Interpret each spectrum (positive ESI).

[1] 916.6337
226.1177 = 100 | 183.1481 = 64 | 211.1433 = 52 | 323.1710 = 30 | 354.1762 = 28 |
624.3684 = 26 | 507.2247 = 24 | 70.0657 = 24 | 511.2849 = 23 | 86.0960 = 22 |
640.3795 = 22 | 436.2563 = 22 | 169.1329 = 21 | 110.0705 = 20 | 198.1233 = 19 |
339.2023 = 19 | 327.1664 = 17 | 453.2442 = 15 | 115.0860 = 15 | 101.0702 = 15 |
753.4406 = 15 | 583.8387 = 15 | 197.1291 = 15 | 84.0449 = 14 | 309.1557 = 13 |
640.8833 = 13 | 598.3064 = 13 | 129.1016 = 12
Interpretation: Fragments with one fitting formula: 115.0860 C5H11N2O+, 110.0705 C5H8N3+, 101.0702 C4H9N2O+, 86.0960 C5H12N+, 84.0449 C4H6NO+, 70.0657 C4H8N+. Often a marker: 110.0705 (histidine immonium), 86.0960 (leucine or isoleucine immonium), 70.0657 (proline immonium); isomers are possible. No confident formula. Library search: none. Retention time: 4.9 min.

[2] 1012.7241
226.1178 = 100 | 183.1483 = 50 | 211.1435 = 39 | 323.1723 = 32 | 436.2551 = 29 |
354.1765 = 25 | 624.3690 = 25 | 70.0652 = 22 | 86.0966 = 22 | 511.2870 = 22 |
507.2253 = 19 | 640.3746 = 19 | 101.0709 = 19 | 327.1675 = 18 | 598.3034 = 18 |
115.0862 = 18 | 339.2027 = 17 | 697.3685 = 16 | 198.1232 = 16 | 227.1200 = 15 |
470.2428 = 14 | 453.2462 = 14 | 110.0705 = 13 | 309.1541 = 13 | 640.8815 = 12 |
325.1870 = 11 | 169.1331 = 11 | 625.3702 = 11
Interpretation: Fragments with one fitting formula: 169.1331 C9H17N2O+, 115.0862 C5H11N2O+, 110.0705 C5H8N3+, 101.0709 C4H9N2O+, 86.0966 C5H12N+, 70.0652 C4H8N+. Often a marker: 86.0966 (leucine or isoleucine immonium), 70.0652 (proline immonium); isomers are possible. No confident formula. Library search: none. Retention time: 4.9 min.

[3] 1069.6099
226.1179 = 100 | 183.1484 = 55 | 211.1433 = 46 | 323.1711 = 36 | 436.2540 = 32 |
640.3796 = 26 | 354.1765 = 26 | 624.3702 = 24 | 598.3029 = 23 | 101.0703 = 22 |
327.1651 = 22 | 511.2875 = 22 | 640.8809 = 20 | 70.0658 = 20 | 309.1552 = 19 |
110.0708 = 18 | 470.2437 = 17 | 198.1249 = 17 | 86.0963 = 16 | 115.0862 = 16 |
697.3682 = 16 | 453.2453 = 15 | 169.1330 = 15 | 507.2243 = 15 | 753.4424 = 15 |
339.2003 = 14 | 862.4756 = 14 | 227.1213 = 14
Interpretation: Fragments with one fitting formula: 115.0862 C5H11N2O+, 110.0708 C5H8N3+, 101.0703 C4H9N2O+, 86.0963 C5H12N+. Often a marker: 110.0708 (histidine immonium), 86.0963 (leucine or isoleucine immonium); isomers are possible. No confident formula. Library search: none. Retention time: 5.0 min.

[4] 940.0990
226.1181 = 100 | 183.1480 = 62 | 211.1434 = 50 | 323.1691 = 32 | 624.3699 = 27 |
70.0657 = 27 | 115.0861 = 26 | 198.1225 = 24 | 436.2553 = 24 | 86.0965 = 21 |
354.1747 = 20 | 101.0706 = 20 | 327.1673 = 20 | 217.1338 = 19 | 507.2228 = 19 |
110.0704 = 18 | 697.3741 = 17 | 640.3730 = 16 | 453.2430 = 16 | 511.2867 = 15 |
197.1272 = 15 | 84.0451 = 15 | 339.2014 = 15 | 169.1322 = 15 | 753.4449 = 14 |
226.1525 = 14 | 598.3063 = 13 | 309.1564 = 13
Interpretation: Fragments with one fitting formula: 115.0861 C5H11N2O+, 110.0704 C5H8N3+, 101.0706 C4H9N2O+, 86.0965 C5H12N+, 70.0657 C4H8N+. Often a marker: 110.0704 (histidine immonium), 86.0965 (leucine or isoleucine immonium), 70.0657 (proline immonium); isomers are possible. No confident formula. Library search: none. Retention time: 5.0 min.

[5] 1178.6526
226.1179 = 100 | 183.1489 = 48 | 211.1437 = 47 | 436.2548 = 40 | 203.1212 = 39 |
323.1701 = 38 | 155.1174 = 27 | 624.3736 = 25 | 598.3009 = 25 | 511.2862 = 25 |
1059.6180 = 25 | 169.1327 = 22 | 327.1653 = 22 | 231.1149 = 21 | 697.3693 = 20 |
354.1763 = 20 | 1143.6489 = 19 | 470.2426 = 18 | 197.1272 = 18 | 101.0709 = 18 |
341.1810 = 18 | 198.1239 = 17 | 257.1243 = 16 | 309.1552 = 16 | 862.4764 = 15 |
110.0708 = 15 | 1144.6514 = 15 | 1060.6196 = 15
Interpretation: Fragments with one fitting formula: 110.0708 C5H8N3+, 101.0709 C4H9N2O+. No confident formula. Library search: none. Retention time: 5.0 min.

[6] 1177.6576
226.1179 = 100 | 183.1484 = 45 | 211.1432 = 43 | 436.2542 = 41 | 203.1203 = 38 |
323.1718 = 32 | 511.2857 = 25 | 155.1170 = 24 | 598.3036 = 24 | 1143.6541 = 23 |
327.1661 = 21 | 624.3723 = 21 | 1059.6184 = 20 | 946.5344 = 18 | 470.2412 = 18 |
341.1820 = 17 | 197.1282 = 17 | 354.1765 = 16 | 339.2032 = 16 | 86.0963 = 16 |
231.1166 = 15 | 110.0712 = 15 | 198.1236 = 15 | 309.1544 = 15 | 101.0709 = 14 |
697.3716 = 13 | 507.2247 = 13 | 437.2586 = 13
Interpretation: Fragments with one fitting formula: 101.0709 C4H9N2O+, 86.0963 C5H12N+. Often a marker: 86.0963 (leucine or isoleucine immonium); isomers are possible. No confident formula. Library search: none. Retention time: 5.0 min.

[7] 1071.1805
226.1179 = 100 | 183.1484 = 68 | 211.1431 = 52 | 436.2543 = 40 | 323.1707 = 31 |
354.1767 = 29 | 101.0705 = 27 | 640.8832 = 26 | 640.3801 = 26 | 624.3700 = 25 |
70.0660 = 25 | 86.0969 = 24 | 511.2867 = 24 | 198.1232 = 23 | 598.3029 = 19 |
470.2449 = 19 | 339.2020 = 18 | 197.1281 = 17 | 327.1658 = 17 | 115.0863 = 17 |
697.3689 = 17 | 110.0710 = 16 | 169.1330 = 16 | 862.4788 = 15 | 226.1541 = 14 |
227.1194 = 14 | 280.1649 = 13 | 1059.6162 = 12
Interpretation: Fragments with one fitting formula: 115.0863 C5H11N2O+, 110.0710 C5H8N3+, 101.0705 C4H9N2O+, 86.0969 C5H12N+. Often a marker: 110.0710 (histidine immonium), 86.0969 (leucine or isoleucine immonium); isomers are possible. No confident formula. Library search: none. Retention time: 5.0 min.

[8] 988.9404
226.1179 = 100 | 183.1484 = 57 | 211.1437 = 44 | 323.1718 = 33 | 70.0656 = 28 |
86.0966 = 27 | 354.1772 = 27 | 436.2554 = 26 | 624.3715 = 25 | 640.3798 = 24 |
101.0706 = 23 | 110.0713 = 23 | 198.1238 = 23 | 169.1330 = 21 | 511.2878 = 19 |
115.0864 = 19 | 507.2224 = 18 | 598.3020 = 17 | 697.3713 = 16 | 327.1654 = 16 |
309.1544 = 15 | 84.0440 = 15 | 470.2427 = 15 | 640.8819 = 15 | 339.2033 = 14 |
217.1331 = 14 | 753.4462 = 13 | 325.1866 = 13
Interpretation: Fragments with one fitting formula: 115.0864 C5H11N2O+, 101.0706 C4H9N2O+, 86.0966 C5H12N+, 84.0440 C4H6NO+, 70.0656 C4H8N+. Often a marker: 86.0966 (leucine or isoleucine immonium), 84.0440 (glutamate or glutamine fragment), 70.0656 (proline immonium); isomers are possible. No confident formula. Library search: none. Retention time: 5.0 min.

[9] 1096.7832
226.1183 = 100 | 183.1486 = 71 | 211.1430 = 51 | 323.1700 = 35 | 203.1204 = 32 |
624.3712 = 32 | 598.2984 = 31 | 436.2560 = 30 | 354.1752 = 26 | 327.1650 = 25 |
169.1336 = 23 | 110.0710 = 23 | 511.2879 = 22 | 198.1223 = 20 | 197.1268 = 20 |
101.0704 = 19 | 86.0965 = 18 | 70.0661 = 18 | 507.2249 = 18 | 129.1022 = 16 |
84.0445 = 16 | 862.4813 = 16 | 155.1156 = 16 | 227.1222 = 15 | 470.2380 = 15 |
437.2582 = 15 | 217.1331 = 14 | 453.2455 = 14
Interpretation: Fragments with one fitting formula: 169.1336 C9H17N2O+, 129.1022 C6H13N2O+, 110.0710 C5H8N3+, 101.0704 C4H9N2O+, 86.0965 C5H12N+, 84.0445 C4H6NO+. Often a marker: 110.0710 (histidine immonium), 86.0965 (leucine or isoleucine immonium), 84.0445 (glutamate or glutamine fragment); isomers are possible. No confident formula. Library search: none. Retention time: 5.0 min.

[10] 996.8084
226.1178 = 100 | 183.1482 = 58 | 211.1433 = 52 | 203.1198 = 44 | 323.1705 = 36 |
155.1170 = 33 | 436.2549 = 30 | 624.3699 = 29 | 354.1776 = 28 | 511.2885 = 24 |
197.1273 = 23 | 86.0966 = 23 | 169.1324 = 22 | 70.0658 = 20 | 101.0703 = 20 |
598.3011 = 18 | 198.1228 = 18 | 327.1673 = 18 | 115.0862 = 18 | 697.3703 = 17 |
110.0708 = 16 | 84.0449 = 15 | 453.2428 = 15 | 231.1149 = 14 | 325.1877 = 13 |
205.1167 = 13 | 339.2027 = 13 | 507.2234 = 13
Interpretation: Fragments with one fitting formula: 115.0862 C5H11N2O+, 110.0708 C5H8N3+, 101.0703 C4H9N2O+, 86.0966 C5H12N+, 84.0449 C4H6NO+. Often a marker: 110.0708 (histidine immonium), 86.0966 (leucine or isoleucine immonium), 84.0449 (glutamate or glutamine fragment); isomers are possible. No confident formula. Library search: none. Retention time: 5.0 min.

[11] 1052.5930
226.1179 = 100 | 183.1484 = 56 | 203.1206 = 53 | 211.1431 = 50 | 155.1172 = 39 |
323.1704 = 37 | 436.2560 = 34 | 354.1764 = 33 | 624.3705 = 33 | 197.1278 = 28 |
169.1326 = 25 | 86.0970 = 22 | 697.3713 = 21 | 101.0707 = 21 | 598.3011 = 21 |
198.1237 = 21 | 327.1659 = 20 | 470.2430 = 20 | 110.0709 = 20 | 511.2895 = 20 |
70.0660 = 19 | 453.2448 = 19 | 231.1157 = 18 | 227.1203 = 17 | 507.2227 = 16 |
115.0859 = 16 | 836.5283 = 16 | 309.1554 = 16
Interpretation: Fragments with one fitting formula: 115.0859 C5H11N2O+, 110.0709 C5H8N3+, 101.0707 C4H9N2O+, 86.0970 C5H12N+. Often a marker: 110.0709 (histidine immonium), 86.0970 (leucine or isoleucine immonium); isomers are possible. No confident formula. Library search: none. Retention time: 5.0 min.

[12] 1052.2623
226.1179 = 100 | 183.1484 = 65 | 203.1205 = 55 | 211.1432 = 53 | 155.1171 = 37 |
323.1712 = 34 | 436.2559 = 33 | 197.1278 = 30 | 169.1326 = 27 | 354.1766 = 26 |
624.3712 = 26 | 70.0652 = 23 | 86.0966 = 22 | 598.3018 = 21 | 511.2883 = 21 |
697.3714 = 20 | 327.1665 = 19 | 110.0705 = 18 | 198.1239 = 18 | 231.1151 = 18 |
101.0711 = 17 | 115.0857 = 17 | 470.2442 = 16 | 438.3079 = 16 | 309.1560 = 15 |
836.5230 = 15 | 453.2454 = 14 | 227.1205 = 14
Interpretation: Fragments with one fitting formula: 115.0857 C5H11N2O+, 110.0705 C5H8N3+, 101.0711 C4H9N2O+, 86.0966 C5H12N+, 70.0652 C4H8N+. Often a marker: 110.0705 (histidine immonium), 86.0966 (leucine or isoleucine immonium), 70.0652 (proline immonium); isomers are possible. No confident formula. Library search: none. Retention time: 5.0 min.

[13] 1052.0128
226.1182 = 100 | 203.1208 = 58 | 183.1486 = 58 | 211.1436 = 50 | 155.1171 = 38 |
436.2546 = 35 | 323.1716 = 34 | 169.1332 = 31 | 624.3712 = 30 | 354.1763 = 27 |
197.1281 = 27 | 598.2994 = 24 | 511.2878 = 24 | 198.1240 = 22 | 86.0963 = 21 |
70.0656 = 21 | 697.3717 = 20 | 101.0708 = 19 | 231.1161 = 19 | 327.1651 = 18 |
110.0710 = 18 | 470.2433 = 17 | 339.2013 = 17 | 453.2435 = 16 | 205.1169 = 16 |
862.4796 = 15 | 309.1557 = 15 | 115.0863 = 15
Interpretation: Fragments with one fitting formula: 169.1332 C9H17N2O+, 115.0863 C5H11N2O+, 110.0710 C5H8N3+, 101.0708 C4H9N2O+, 86.0963 C5H12N+, 70.0656 C4H8N+. Often a marker: 110.0710 (histidine immonium), 86.0963 (leucine or isoleucine immonium), 70.0656 (proline immonium); isomers are possible. No confident formula. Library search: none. Retention time: 5.0 min.

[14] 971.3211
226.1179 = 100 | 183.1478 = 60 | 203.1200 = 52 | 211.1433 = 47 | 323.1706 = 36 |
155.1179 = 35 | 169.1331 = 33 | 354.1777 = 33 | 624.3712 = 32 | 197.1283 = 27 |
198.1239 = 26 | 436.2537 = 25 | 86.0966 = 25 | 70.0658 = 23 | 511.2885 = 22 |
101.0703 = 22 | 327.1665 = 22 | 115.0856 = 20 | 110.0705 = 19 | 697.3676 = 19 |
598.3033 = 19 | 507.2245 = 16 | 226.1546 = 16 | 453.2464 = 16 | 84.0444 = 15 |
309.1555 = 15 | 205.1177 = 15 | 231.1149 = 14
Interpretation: Fragments with one fitting formula: 169.1331 C9H17N2O+, 155.1179 C8H15N2O+, 115.0856 C5H11N2O+, 110.0705 C5H8N3+, 101.0703 C4H9N2O+, 86.0966 C5H12N+, 84.0444 C4H6NO+. Often a marker: 110.0705 (histidine immonium), 86.0966 (leucine or isoleucine immonium), 84.0444 (glutamate or glutamine fragment); isomers are possible. No confident formula. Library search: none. Retention time: 5.0 min.

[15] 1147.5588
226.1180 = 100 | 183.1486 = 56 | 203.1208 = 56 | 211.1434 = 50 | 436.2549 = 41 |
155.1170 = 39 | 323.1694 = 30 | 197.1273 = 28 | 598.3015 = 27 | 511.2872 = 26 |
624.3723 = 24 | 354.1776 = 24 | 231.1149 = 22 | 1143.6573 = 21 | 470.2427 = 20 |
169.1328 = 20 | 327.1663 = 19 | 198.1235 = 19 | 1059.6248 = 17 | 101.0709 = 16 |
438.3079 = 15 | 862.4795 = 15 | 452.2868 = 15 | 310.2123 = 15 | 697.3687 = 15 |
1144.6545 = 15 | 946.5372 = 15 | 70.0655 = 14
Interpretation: Fragments with one fitting formula: 101.0709 C4H9N2O+, 70.0655 C4H8N+. No confident formula. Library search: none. Retention time: 5.1 min.

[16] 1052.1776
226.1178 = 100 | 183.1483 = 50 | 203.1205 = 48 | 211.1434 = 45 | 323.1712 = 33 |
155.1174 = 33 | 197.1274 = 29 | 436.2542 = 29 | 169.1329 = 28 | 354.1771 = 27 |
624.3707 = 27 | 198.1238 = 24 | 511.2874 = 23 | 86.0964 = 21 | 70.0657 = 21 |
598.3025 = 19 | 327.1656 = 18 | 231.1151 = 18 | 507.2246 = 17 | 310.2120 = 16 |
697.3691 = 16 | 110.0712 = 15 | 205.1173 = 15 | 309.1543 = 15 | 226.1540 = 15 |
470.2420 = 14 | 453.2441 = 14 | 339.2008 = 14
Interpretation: Fragments with one fitting formula: 155.1174 C8H15N2O+, 86.0964 C5H12N+, 70.0657 C4H8N+. Often a marker: 86.0964 (leucine or isoleucine immonium), 70.0657 (proline immonium); isomers are possible. No confident formula. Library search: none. Retention time: 5.1 min.

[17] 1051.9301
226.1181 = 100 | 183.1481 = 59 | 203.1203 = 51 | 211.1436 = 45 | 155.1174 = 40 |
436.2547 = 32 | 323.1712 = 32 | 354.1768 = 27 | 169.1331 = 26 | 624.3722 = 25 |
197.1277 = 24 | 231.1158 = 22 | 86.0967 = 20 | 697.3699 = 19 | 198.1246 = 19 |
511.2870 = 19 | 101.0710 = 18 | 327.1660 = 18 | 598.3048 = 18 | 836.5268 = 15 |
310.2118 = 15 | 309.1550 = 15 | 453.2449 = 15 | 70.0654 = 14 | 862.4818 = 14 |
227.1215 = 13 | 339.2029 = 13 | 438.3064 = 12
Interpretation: Fragments with one fitting formula: 169.1331 C9H17N2O+, 101.0710 C4H9N2O+, 86.0967 C5H12N+, 70.0654 C4H8N+. Often a marker: 86.0967 (leucine or isoleucine immonium); isomers are possible. No confident formula. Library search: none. Retention time: 5.1 min.

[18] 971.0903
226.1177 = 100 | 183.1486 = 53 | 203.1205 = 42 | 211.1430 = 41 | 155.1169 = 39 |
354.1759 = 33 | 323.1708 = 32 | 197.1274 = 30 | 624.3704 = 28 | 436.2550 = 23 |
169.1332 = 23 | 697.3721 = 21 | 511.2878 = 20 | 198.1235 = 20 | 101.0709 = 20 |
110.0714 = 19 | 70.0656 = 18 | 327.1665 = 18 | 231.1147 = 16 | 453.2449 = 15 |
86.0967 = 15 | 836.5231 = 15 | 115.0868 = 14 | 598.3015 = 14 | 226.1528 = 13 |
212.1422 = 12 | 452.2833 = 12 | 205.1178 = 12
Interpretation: Fragments with one fitting formula: 169.1332 C9H17N2O+, 115.0868 C5H11N2O+, 101.0709 C4H9N2O+, 86.0967 C5H12N+, 70.0656 C4H8N+. Often a marker: 70.0656 (proline immonium); isomers are possible. No confident formula. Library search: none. Retention time: 5.1 min.

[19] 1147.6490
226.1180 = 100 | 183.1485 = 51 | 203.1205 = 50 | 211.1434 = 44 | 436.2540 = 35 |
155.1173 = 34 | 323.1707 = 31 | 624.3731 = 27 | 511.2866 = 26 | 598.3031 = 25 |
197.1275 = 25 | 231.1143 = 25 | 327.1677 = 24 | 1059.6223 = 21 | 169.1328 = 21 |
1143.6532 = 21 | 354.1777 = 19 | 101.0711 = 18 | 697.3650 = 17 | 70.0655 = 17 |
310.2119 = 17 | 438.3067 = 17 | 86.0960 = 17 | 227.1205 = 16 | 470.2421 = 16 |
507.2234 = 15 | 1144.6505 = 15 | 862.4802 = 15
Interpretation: Fragments with one fitting formula: 101.0711 C4H9N2O+, 86.0960 C5H12N+, 70.0655 C4H8N+. Often a marker: 86.0960 (leucine or isoleucine immonium), 70.0655 (proline immonium); isomers are possible. No confident formula. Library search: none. Retention time: 5.1 min.

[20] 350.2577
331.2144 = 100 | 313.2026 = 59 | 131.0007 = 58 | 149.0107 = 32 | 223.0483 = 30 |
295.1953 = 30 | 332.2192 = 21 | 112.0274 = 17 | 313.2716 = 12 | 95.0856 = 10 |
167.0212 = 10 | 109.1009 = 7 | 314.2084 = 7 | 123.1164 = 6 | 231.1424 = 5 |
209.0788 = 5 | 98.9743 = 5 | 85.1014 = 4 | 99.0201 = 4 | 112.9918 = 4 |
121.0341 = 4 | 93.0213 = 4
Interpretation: Fragments with one fitting formula: 123.1164 C9H15+, 109.1009 C8H13+, 95.0856 C7H11+. No confident formula. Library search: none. Retention time: 7.9 min.

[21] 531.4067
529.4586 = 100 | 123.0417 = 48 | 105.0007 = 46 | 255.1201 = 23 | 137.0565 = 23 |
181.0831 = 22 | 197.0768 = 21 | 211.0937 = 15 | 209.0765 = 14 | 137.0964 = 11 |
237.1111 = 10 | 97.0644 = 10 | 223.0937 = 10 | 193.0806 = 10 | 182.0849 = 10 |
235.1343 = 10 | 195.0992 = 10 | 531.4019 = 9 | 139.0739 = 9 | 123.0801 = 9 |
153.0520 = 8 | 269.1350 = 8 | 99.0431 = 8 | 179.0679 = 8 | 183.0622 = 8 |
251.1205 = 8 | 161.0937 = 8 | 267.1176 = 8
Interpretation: The ion is C30H59O5S+. A better scan would help confirm this. Much of the strong signal is not assigned to this ion. Retention time: 10.0 min.

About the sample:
Species: Homo sapiens
MS platform: maXis
Clinical group: preterm infant
Method: C18 RP-UHPLC, positive mode, Bruker maXis
Material: milk feed
Data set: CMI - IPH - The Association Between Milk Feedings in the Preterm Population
Keywords: human, preterm infant, breastmilk, fecal, IPH
